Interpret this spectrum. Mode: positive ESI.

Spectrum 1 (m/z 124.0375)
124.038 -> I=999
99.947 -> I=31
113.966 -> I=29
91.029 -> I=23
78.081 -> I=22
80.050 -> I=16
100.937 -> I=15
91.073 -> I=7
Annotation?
No annotation. Retention time: 397 s.

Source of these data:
Organism or sample type: Mus musculus
Mass spectrometer: maXis
Sample metadata: health: autism spectrum disorder model
Data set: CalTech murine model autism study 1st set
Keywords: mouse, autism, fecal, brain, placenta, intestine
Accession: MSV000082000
